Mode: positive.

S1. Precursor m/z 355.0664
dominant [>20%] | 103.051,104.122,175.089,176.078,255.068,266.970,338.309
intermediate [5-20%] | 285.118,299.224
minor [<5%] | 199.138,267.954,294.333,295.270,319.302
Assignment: Reads as siloxane background ion. This scan alone may not settle the call. tR 2372 s.

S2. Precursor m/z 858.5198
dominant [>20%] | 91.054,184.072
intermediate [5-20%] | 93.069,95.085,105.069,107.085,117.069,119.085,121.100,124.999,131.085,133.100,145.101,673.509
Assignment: Likely formula C48H76NO10P ([M+H]+, ion C48H77NO10P+). tR 2403 s.
Assigned peaks: 184.072 = C5H15NO4P+; 145.101 = C11H13+; 133.100 = C10H13+; 131.085 = C10H11+; 124.999 = C2H6O4P+; 121.100 = C9H13+; 119.085 = C9H11+; 117.069 = C9H9+; 107.085 = C8H11+; 105.069 = C8H9+; 95.085 = C7H11+; 93.069 = C7H9+; 91.054 = C7H7+

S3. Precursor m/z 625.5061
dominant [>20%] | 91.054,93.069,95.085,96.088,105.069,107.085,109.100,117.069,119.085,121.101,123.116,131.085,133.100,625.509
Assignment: Low-mass fragments fit 133.100 C10H13+, 131.085 C10H11+, 123.116 C9H15+, 121.101 C9H13+, 119.085 C9H11+, 117.069 C9H9+, 109.100 C8H13+, 107.085 C8H11+, 105.069 C8H9+, 95.085 C7H11+, 93.069 C7H9+, 91.054 C7H7+. No formula scored well. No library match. tR 2412 s.

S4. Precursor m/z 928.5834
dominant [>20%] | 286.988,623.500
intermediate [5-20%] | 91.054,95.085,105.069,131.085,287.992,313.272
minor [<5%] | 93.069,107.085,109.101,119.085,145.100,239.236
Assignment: Low-mass fragments fit 131.085 C10H11+, 105.069 C8H9+, 95.085 C7H11+, 91.054 C7H7+. No formula scored well. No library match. tR 2431 s.

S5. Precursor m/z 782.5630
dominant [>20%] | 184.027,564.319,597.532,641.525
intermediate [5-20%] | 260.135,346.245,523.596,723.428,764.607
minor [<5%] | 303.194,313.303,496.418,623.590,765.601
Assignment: Tentative composition C44H81NO8P+. Likely class: Glycerophospholipids. tR 2452 s.
Assigned peaks: 641.525 = C38H74O5P+; 597.532 = C37H74O3P+; 303.194 = C19H27O3+; 184.027 = C8H9O3P+•

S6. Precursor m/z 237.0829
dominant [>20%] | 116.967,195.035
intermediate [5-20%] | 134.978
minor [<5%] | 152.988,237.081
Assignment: Reads as calcium adduct ion (CaC8H21O3S+). tR 2466 s.

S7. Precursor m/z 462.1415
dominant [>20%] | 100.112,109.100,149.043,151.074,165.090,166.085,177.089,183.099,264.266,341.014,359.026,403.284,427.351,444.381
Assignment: Low-mass fragments fit 109.100 C8H13+, 100.112 C6H14N+. No formula scored well. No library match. tR 2470 s.

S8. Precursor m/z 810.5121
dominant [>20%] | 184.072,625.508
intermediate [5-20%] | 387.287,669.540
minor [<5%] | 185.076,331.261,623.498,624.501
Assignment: A weak lead: PS 38:6, C44H74NO10P, [M+H]+. What was isolated is the M+2 isotope of that ion. tR 2482 s.

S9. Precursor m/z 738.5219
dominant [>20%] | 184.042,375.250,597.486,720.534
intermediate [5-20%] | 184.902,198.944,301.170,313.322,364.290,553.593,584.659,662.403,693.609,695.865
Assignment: Tentative composition C38H77NO10P+. tR 2483 s.
Assigned peaks: 375.250 = C23H35O4+

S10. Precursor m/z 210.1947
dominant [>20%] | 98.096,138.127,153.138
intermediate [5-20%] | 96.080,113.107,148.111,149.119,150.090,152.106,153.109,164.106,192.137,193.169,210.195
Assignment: Likely formula C12H23N3 ([M+H]+, ion C12H24N3+). tR 2490 s.
Assigned peaks: 210.195 = precursor; 193.169 = C12H21N2+ (loss of NH3); 153.138 = C9H17N2+ (loss of C3H7N); 149.119 = C10H15N+•; 138.127 = C9H16N+ (loss of C3H8N2); 113.107 = C6H13N2+ (loss of C6H11N); 98.096 = C6H12N+; 96.080 = C6H10N+

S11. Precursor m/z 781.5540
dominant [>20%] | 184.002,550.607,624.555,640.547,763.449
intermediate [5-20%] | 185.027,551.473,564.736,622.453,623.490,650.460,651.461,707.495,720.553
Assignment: A weak lead: PS 34:1, C40H76NO10P, [M+NH4]+. What was isolated is the M+2 isotope of that ion. tR 2508 s.

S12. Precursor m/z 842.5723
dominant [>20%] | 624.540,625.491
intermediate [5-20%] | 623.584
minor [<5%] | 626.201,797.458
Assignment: Tentative composition C46H83NO10P+. What was isolated is the M+2 isotope of that ion. tR 2514 s.

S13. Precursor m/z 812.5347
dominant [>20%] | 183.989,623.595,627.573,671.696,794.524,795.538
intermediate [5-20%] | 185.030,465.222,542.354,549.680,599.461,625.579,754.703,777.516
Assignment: Tentative composition C44H79NO10P+. This scan alone may not settle the call. tR 2566 s.

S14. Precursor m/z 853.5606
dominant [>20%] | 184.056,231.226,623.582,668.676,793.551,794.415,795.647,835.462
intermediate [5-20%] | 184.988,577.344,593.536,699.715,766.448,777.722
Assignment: Tentative composition C46H82N2O10P+. Another ion of the same compound would help confirm this. tR 2567 s.

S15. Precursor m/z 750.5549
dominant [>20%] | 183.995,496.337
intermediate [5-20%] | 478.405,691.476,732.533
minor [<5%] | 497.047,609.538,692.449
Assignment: Formula candidates: C40H81NO9P+ 0.16. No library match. tR 2692 s.

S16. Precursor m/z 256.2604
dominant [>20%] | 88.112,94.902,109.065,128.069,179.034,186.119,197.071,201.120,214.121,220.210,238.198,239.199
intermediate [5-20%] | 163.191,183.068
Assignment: No formula scored well. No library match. tR 2730 s.

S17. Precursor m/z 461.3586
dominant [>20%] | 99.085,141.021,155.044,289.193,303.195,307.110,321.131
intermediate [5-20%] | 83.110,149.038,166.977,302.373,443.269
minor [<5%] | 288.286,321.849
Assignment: Tentative composition C29H49O4+. Some main peaks are unassigned, so the spectrum may be mixed. tR 2759 s.

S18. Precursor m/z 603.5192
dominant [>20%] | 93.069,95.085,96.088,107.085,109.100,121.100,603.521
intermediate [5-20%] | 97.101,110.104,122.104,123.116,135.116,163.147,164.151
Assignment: Low-mass fragments fit 163.147 C12H19+, 135.116 C10H15+, 123.116 C9H15+, 121.100 C9H13+, 109.100 C8H13+, 107.085 C8H11+, 97.101 C7H13+, 95.085 C7H11+, 93.069 C7H9+. No formula scored well. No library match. tR 2763 s.

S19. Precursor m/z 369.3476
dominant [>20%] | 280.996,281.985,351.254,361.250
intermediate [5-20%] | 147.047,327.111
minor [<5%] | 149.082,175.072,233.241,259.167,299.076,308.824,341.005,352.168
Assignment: Reads as siloxane background ion. This scan alone may not settle the call. tR 2791 s.

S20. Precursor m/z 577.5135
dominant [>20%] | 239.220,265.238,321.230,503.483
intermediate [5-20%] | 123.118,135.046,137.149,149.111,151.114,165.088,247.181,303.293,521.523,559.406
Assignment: The ion is C37H69O4+. This scan alone may not settle the call. tR 2796 s.

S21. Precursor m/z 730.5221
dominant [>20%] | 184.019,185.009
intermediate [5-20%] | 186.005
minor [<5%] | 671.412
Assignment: Formula candidates: C40H76NO8S+ 0.45. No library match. tR 2812 s.

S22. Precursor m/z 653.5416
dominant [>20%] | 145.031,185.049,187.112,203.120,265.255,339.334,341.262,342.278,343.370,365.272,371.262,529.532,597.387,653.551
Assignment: The ion is C43H73O4+. This scan alone may not settle the call. tR 2852 s.

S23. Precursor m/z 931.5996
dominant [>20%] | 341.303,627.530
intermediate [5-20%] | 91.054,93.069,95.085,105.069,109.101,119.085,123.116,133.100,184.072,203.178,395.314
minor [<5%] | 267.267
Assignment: Tentative composition C49H89NO13P+. What was isolated is the M+1 isotope of that ion. tR 2903 s.

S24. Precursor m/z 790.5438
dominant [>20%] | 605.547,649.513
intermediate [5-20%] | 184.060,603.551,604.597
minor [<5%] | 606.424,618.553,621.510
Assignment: A weak lead: PS 36:2, C42H78NO10P, [M+H]+. What was isolated is the M+2 isotope of that ion. tR 2946 s.

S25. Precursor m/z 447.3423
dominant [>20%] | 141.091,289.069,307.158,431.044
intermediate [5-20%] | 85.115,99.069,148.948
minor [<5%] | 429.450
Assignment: Tentative composition C28H47O4+. Some main peaks are unassigned, so the spectrum may be mixed. tR 2969 s.

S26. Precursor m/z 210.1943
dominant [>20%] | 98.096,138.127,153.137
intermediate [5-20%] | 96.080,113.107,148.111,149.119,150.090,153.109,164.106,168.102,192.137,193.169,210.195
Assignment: Likely formula C12H23N3 ([M+H]+, ion C12H24N3+). tR 2973 s.
Assigned peaks: 210.195 = precursor; 193.169 = C12H21N2+ (loss of NH3); 153.137 = C9H17N2+ (loss of C3H7N); 149.119 = C10H15N+•; 138.127 = C9H16N+ (loss of C3H8N2); 113.107 = C6H13N2+ (loss of C6H11N); 98.096 = C6H12N+; 96.080 = C6H10N+

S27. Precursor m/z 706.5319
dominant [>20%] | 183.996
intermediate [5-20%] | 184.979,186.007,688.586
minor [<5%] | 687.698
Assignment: The ion is C38H77NO8P+. This scan alone may not settle the call. tR 2986 s.

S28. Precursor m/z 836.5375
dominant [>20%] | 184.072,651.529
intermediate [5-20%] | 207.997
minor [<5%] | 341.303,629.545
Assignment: Likely formula C46H78NO10P ([M+H]+, ion C46H79NO10P+). Likely class: Glycerophospholipids. tR 3039 s.
Assigned peaks: 184.072 = C5H15NO4P+

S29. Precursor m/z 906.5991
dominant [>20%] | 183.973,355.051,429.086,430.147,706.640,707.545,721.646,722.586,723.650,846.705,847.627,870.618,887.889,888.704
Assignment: Tentative composition C47H89NO13P+. tR 3042 s.

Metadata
Sample origin: Mus musculus
Preparation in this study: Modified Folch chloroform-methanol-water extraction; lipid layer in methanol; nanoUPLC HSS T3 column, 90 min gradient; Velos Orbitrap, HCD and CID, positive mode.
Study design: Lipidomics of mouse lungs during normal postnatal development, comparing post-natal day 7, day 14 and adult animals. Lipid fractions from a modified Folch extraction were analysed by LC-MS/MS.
This injection: strain: C57BL/6J; material: lung; method: LC-MS/MS lipidomics, HSS T3 column, Velos Orbitrap, positive mode
Dataset: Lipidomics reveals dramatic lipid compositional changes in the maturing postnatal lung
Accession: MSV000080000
